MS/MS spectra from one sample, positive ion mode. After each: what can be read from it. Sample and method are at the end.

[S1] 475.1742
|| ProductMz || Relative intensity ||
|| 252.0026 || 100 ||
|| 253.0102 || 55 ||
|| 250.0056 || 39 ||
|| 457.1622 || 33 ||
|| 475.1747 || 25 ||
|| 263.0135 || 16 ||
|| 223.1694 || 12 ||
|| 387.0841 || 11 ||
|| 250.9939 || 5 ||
Mass differences fit H2O to 457.1622. Ranked ion formulas (unconfirmed): C20H31N2O9S+ (score 0.56, explains 90%). If C20H31N2O9S+: fragment formulas: 457.1622 C20H29N2O8S+, 387.0841 C15H19N2O8S+, 263.0135 C7H7N2O9+, 223.1694 C14H23O2+. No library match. Retention time: 4.8 min.

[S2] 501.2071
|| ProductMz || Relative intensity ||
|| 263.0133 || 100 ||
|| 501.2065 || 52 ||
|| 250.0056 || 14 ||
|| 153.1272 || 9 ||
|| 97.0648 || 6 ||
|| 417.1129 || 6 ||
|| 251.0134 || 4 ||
Fragments with one fitting formula: 97.0648 C6H9O+. Ranked ion formulas (unconfirmed): C22H33N2O11+ (score 0.41, explains 100%). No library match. Retention time: 4.8 min.

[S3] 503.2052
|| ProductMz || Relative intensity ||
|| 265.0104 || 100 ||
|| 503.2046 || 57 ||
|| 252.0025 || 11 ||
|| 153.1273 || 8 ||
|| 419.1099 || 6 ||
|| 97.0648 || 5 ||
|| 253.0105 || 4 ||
Fragments with one fitting formula: 153.1273 C10H17O+. Ranked ion formulas (unconfirmed): C23H36O10P+ (score 0.37, explains 100%). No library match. Retention time: 4.8 min.

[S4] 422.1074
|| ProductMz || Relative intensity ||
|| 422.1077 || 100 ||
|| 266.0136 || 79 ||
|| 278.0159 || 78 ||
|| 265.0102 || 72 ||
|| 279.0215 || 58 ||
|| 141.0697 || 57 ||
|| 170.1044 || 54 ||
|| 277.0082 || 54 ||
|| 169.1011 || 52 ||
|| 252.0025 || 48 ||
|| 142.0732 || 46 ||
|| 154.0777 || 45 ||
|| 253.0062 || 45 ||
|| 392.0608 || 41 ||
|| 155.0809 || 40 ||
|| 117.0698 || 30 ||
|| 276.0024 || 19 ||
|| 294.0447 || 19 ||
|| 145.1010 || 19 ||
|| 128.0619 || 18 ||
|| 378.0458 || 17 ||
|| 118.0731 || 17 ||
Fragments with one fitting formula: 169.1011 C13H13+, 145.1010 C11H13+, 141.0697 C11H9+, 117.0698 C9H9+. Ranked ion formulas (unconfirmed): C20H19ClF2N3O3+ (score 0.17, explains 100%). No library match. Retention time: 4.8 min.

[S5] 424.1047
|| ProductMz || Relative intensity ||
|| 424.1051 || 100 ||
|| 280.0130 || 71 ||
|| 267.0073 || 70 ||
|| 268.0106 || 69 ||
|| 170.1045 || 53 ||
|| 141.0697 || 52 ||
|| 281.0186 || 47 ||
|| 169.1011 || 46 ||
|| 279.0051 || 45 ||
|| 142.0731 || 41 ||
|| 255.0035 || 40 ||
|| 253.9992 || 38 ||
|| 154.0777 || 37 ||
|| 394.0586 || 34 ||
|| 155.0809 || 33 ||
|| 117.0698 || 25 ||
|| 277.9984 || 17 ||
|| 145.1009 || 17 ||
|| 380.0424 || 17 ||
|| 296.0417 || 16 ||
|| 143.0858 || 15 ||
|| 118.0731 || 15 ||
Fragments with one fitting formula: 169.1011 C13H13+, 145.1009 C11H13+, 143.0858 C11H11+, 141.0697 C11H9+, 117.0698 C9H9+. No confident formula. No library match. Retention time: 4.8 min.

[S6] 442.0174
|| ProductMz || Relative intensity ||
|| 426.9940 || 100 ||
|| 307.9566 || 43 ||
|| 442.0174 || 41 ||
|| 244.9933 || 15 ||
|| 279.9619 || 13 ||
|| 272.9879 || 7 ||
No confident formula. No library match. Retention time: 4.8 min.

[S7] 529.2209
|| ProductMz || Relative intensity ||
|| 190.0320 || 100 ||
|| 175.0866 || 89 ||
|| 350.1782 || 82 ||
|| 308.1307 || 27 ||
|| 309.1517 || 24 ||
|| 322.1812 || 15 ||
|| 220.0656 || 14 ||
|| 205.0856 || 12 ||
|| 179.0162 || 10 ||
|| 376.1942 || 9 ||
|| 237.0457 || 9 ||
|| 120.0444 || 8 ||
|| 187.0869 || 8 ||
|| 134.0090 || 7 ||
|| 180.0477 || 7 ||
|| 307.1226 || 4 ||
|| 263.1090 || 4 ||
Ranked ion formulas (unconfirmed): C24H37N2O9S+ (score 0.17, explains 100%). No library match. Retention time: 4.9 min.

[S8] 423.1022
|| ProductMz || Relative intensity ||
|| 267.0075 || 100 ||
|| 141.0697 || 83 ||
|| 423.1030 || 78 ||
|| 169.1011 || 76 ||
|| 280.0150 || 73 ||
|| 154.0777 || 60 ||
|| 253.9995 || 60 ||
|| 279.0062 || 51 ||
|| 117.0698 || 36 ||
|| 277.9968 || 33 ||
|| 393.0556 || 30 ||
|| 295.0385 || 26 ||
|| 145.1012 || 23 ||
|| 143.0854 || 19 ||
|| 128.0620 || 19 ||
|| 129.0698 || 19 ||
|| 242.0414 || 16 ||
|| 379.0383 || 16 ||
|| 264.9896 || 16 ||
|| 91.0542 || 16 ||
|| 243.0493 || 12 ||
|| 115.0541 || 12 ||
Likely calcium adduct ion: CaC18H25NO6S+. Confidence 0.52. Retention time: 4.9 min.

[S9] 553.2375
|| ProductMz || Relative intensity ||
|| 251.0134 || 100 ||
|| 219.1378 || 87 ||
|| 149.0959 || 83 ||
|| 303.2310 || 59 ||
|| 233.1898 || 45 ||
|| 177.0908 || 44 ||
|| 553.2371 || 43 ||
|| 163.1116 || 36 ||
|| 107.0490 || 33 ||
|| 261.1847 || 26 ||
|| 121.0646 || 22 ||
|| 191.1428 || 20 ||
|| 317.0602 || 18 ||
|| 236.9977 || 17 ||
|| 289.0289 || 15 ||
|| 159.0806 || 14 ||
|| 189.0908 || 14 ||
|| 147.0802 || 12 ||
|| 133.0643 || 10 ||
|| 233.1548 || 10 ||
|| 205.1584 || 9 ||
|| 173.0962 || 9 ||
Fragments with one fitting formula: 163.1116 C11H15O+. Ranked ion formulas (unconfirmed): C38H33O4+ (score 0.49, explains 93%). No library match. Retention time: 4.9 min.

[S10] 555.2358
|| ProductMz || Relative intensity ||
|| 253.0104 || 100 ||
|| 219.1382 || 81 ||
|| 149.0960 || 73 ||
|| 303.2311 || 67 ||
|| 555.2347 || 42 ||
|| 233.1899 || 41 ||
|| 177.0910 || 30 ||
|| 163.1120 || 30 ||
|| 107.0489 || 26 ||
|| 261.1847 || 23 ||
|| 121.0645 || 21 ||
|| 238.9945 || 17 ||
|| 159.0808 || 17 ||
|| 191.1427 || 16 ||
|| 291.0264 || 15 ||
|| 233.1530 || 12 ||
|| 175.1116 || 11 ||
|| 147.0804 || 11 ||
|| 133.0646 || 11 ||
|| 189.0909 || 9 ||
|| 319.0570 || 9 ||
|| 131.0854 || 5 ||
Fragments with one fitting formula: 163.1120 C11H15O+, 149.0960 C10H13O+, 131.0854 C10H11+. Ranked ion formulas (unconfirmed): C27H40O10P+ (score 0.17, explains 100%). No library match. Retention time: 4.9 min.

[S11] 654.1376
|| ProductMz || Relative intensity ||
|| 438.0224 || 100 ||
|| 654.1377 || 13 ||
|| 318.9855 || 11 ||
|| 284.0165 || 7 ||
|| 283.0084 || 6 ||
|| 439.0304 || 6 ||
Ranked ion formulas (unconfirmed): C31H29NO13P+ (score 0.09, explains 100%). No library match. Retention time: 5.0 min.

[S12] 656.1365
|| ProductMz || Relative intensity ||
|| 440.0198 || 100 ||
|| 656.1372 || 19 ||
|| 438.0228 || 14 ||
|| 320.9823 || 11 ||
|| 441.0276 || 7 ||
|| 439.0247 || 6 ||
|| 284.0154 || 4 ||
Ranked ion formulas (unconfirmed): C27H31NO16P+ (score 0.18, explains 100%). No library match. Retention time: 5.0 min.

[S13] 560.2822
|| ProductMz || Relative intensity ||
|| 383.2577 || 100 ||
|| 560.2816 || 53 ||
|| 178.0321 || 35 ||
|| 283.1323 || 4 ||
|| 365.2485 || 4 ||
Ranked ion formulas (unconfirmed): C28H43NNaO9+ (score 0.22, explains 87%). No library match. Retention time: 5.0 min.

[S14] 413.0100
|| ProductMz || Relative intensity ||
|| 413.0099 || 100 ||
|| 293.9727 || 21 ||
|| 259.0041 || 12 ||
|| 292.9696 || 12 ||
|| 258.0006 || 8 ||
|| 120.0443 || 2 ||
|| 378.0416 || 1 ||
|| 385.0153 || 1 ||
Composition C20H12Cl2N3OS+; not identified further. The selected precursor is its M+1 isotope peak. Retention time: 5.0 min.

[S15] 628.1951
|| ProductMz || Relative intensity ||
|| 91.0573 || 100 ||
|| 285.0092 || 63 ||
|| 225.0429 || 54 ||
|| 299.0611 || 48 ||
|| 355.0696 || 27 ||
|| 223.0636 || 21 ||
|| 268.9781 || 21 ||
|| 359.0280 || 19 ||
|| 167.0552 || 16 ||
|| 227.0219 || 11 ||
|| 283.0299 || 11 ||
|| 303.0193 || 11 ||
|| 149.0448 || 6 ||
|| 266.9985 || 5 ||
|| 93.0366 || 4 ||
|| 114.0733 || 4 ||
Reads as siloxane background ion. Confidence 0.95. Retention time: 5.0 min.

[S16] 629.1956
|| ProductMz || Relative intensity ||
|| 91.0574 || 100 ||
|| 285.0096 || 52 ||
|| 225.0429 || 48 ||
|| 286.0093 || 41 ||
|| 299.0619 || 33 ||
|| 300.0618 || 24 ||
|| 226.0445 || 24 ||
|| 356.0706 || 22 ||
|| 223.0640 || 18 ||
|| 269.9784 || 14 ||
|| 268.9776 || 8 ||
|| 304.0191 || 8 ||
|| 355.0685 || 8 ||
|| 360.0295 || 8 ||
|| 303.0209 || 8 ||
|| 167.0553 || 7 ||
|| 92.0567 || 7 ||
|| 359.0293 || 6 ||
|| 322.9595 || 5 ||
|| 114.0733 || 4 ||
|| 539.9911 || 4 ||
Reads as siloxane background ion. Confidence 0.95. Retention time: 5.0 min.

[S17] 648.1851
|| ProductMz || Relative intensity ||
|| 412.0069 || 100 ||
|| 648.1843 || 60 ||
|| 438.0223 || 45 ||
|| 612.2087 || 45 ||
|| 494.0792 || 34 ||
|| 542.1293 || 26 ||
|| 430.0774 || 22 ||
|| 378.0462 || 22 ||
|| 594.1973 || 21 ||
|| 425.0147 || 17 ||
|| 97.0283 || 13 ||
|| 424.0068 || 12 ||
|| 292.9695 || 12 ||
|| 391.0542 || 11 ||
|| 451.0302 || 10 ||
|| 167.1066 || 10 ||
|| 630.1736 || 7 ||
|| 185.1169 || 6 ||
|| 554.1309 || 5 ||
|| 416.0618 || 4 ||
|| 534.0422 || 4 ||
Mass differences fit HCl to 612.2087. Fragments with one fitting formula: 97.0283 C5H5O2+. No confident formula. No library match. Retention time: 5.0 min.

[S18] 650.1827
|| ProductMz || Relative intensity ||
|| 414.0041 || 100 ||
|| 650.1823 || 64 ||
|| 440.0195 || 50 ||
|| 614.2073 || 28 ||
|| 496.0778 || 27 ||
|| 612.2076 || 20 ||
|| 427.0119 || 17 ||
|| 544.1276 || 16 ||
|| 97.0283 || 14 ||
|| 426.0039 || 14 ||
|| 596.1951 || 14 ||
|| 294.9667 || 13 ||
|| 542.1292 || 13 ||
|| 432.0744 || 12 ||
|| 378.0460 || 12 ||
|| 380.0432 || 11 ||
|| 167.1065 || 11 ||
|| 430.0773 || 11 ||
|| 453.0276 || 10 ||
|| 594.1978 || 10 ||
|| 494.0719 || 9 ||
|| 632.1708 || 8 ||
Mass differences fit HCl to 614.2073. Fragments with one fitting formula: 97.0283 C5H5O2+. No confident formula. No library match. Retention time: 5.0 min.

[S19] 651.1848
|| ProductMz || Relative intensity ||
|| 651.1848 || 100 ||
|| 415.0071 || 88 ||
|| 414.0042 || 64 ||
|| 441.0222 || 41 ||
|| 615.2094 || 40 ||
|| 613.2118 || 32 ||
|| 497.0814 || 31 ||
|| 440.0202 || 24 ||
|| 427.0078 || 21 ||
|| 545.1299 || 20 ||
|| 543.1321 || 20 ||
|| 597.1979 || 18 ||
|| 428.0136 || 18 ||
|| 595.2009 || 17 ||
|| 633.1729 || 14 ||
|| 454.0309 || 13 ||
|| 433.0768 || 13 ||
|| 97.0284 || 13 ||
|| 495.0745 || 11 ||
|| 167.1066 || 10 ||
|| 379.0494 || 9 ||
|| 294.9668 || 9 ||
Mass differences fit H2O to 633.1729, HCl to 615.2094. Fragments with one fitting formula: 97.0284 C5H5O2+. No confident formula. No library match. Retention time: 5.1 min.

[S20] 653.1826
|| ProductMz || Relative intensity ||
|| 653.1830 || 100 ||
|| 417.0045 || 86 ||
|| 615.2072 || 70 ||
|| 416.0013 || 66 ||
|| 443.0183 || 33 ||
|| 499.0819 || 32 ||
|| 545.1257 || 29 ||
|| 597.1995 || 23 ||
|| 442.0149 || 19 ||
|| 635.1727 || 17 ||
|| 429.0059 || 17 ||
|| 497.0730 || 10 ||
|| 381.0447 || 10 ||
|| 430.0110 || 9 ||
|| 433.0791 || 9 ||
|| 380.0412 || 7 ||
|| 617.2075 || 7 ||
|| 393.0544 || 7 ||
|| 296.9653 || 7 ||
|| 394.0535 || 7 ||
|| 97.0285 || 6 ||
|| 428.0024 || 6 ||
Mass differences fit H2O to 635.1727. Fragments with one fitting formula: 97.0285 C5H5O2+. No confident formula. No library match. Retention time: 5.1 min.

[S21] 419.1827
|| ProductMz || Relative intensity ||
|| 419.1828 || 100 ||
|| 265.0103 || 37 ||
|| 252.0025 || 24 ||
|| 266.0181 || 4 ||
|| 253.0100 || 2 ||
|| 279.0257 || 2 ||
Ranked ion formulas (unconfirmed): C24H26F3O3+ (score 0.71, explains 89%); C24H28NaO5+ (score 0.23, explains 89%). If C24H26F3O3+: peaks explained: 279.0257 C14H6F3O3+, 265.0103 C13H4F3O3+, 253.0100 C12H4F3O3+. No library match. Retention time: 5.1 min.

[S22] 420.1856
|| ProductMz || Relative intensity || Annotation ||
|| 420.1859 || 100 || C24H32Cl2NO+ (precursor) ||
|| 266.0139 || 26 || C13H10Cl2NO+ ||
|| 265.0104 || 19 ||  ||
|| 253.0061 || 16 || C12H9Cl2NO+• ||
|| 252.0026 || 15 ||  ||
|| 267.0214 || 2 ||  ||
|| 280.0291 || 2 || C14H12Cl2NO+ ||
|| 279.0244 || 2 ||  ||
|| 254.0139 || 1 || C12H10Cl2NO+ ||
Tentative composition C24H32Cl2NO+. Confidence 0.61. Retention time: 5.1 min.
Candidates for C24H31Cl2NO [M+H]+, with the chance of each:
  CCCCCCCCCCCN=C(c1cc(Cl)ccc1O)c1ccccc1Cl: 24%
  other: 76%

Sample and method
Source: Pseudomonas
Instrument: Q Exactive
Method: collision energy 40
Fraction: 21
Study: Fractions Pseudomonas
